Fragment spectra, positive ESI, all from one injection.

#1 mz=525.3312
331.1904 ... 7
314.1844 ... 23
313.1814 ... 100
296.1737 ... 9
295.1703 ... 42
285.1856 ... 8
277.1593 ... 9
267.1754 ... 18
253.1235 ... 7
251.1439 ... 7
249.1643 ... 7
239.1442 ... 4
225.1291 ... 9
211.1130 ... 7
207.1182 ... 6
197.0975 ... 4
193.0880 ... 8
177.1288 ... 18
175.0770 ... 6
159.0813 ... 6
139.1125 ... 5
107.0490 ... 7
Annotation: Formula candidates: C31H45N2O5+, score 0.08. Retention 521 s.

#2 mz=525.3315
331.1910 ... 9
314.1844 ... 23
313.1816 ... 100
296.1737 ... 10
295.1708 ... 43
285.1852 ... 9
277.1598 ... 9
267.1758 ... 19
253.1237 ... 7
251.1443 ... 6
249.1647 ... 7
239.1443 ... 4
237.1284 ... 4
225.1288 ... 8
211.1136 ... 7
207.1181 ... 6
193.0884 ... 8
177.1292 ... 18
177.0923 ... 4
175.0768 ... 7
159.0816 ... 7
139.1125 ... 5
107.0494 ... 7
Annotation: Formula candidates: C31H45N2O5+, score 0.09. Retention 523 s.

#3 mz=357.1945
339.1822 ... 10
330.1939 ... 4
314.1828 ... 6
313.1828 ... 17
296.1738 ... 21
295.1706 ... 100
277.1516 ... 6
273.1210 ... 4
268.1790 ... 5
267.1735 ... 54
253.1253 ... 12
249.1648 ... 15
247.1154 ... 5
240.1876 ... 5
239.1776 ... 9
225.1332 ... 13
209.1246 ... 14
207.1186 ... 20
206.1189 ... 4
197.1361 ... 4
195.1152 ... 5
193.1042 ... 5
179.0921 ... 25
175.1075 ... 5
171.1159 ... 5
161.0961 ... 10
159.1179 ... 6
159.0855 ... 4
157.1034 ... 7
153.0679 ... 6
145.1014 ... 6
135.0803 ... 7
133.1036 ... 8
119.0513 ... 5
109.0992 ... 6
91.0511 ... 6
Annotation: Mass differences fit H2O to 339.1822. Formula candidates: C16H29N4O3S+, score 0.13. Retention 526 s.

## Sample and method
Source: Euphorbia amygdaloides
Acquired on: Maxis II q-TOF
Preparation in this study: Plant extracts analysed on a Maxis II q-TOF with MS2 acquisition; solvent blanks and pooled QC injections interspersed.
Material: stem
Data set: Various plant parts
Accession: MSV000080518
